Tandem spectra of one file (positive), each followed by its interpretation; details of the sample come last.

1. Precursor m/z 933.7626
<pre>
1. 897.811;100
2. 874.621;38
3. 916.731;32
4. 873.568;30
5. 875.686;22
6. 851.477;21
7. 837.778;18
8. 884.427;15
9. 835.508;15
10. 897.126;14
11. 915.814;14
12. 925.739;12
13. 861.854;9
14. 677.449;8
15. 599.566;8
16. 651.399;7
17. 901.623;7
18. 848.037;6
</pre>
Best ion formula, uncertain: C59H101N2O6+. This ion alone may not settle the call. It comes off at 1560 s.

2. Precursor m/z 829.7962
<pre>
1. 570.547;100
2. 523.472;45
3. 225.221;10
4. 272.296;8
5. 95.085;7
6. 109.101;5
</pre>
Low-mass fragments fit 109.101 C8H13+, 95.085 C7H11+. It comes off at 1666 s.

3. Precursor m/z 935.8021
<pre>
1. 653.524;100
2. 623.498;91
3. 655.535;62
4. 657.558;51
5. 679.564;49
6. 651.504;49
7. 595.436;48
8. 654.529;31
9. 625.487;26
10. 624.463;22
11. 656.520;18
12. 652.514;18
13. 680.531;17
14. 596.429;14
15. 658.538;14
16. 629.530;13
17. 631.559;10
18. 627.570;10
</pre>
Ion formula C59H108NaO6+; adduct and structure open. This scan alone may not settle the call. It comes off at 1732 s.

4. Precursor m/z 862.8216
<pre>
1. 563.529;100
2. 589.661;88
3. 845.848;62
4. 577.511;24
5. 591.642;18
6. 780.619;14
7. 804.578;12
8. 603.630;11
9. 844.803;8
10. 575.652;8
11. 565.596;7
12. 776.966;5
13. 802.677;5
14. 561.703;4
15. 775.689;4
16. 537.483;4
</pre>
Best ion formula, uncertain: C55H108NO5+. It comes off at 1742 s.

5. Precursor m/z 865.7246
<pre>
1. 585.525;100 (C39H69O3+)
2. 623.569;90
3. 583.529;84 (C36H71O5+)
4. 609.532;32
5. 597.492;25
6. 563.527;9
7. 624.555;8
8. 601.573;8
9. 584.517;7
10. 561.516;7
11. 611.523;7
12. 586.527;6
13. 595.531;5 (C37H71O5+)
</pre>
Best ion formula, uncertain: C54H98NaO6+. It comes off at 1650 s.

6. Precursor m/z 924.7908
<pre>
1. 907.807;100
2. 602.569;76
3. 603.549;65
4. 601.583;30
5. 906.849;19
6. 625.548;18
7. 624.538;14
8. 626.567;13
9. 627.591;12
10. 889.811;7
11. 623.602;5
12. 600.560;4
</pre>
Ion formula C59H104NO6+; adduct and structure open. The selected precursor is its M+2 isotope peak. It comes off at 1629 s.

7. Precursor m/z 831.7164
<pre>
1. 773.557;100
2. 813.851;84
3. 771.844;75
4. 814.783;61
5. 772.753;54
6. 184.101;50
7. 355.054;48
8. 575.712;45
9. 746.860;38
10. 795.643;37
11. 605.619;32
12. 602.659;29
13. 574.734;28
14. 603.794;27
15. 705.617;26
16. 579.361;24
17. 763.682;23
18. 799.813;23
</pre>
Best ion formula, uncertain: C51H95N2O6+. This ion alone may not settle the call. It comes off at 1576 s.

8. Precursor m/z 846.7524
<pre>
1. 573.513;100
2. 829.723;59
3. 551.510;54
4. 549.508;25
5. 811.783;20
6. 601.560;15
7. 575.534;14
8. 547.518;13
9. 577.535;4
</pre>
Ion formula C53H100NO6+; adduct and structure open. This scan alone may not settle the call. It comes off at 1641 s.

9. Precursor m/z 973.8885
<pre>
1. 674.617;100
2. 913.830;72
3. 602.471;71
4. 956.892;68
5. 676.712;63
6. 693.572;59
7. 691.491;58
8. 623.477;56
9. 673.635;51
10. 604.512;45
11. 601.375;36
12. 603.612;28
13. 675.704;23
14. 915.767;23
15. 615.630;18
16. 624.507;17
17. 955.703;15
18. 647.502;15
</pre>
Best ion formula, uncertain: C61H117N2O6+. This ion alone may not settle the call. It comes off at 1763 s.

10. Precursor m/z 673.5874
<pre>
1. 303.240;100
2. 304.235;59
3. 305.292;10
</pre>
Best ion formula, uncertain: C47H77O2+. This scan alone may not settle the call. It comes off at 1730 s.

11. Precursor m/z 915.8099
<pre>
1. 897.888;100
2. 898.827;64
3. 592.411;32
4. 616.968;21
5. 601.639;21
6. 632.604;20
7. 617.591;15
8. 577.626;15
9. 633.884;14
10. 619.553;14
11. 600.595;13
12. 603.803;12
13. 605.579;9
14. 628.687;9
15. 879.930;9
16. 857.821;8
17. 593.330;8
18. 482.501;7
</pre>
Ion formula C57H107N2O6+; adduct and structure open. This ion alone may not settle the call. Some main peaks are unassigned, so the spectrum may be mixed. It comes off at 1660 s.

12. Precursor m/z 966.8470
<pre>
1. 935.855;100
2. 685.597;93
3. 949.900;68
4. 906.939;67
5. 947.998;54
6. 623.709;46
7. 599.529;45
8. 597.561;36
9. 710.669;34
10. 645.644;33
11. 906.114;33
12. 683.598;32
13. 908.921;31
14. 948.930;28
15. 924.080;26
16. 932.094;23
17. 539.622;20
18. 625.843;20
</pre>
Best ion formula, uncertain: C62H112NO6+. It comes off at 1615 s.

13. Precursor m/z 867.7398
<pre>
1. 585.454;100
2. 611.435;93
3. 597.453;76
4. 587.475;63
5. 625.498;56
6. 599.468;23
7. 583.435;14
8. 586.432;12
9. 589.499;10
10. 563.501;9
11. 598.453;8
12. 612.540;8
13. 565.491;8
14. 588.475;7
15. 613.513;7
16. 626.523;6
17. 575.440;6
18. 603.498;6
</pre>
Best ion formula, uncertain: C54H100NaO6+. This scan alone may not settle the call. It comes off at 1680 s.

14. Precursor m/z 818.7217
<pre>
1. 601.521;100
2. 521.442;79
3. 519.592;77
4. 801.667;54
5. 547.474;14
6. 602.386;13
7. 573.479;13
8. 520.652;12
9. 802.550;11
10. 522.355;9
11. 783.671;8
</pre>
Ion formula C51H96NO6+; adduct and structure open. It comes off at 1598 s.

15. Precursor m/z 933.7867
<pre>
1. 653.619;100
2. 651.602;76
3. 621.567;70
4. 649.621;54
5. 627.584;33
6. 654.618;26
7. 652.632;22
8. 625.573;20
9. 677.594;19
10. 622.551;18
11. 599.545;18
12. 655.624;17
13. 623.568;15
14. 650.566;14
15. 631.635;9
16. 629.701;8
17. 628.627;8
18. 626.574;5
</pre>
Best ion formula, uncertain: C59H106NaO6+. This ion alone may not settle the call. It comes off at 1700 s.

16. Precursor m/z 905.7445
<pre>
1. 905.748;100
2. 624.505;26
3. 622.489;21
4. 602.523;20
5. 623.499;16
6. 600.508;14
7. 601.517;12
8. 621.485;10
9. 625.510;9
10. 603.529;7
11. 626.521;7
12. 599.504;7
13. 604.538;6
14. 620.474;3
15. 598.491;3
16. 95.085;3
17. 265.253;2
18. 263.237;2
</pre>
Best ion formula, uncertain: C57H100NaO6+. Class: Glycerolipids. The selected precursor is its M+2 isotope peak. (p = 0.89). It comes off at 1644 s.

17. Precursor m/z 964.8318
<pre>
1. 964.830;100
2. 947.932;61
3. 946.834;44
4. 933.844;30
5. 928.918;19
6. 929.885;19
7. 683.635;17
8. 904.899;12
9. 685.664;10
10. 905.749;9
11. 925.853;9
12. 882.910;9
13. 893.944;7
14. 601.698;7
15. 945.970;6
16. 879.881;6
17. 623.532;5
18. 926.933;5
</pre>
Best ion formula, uncertain: C62H110NO6+. It comes off at 1591 s.

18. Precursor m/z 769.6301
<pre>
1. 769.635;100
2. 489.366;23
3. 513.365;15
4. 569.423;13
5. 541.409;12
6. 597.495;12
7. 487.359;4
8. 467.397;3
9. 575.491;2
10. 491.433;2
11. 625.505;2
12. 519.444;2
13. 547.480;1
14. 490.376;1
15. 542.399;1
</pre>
Ion formula C47H86NaO6+; adduct and structure open. This scan alone may not settle the call. It comes off at 1565 s.

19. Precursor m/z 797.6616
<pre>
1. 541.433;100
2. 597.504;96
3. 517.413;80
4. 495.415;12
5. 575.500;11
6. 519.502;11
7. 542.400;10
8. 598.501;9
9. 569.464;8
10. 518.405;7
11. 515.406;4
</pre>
Ion formula C49H90NaO6+; adduct and structure open. This scan alone may not settle the call. It comes off at 1600 s.

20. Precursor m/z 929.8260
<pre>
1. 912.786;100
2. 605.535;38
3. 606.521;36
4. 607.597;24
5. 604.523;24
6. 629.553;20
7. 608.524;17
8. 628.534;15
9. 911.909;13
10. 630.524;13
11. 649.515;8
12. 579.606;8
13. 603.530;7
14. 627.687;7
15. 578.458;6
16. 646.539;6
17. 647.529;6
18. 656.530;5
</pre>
Best ion formula, uncertain: C58H109N2O6+. This ion alone may not settle the call. It comes off at 1680 s.

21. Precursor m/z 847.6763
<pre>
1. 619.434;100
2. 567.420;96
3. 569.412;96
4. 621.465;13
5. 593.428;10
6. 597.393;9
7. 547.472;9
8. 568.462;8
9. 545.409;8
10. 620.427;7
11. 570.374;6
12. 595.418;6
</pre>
Ion formula C53H92NaO6+; adduct and structure open. This scan alone may not settle the call. It comes off at 1581 s.

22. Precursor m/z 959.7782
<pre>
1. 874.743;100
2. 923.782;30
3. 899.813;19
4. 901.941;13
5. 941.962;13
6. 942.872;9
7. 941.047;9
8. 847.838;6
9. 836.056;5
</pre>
Best ion formula, uncertain: C54H108N2O9P+. It comes off at 1579 s.

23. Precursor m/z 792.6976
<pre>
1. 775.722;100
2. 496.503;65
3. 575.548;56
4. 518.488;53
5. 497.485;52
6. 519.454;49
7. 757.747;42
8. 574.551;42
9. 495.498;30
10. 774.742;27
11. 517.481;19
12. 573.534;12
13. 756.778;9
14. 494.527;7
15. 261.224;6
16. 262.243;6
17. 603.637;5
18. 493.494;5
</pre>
Best ion formula, uncertain: C49H92NO6+. The selected precursor is its M+2 isotope peak. It comes off at 1574 s.

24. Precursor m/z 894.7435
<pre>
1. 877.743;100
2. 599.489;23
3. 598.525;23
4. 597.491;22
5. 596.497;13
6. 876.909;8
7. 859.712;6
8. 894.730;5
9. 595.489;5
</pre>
Best ion formula, uncertain: C57H98NO6+. The selected precursor is its M+2 isotope peak. It comes off at 1561 s.

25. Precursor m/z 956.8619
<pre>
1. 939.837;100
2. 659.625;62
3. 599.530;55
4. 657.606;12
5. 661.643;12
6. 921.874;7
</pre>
Best ion formula, uncertain: C61H114NO6+. It comes off at 1729 s.

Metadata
Species: Homo sapiens
Mass spectrometer: LTQ Velos ETD
Sample: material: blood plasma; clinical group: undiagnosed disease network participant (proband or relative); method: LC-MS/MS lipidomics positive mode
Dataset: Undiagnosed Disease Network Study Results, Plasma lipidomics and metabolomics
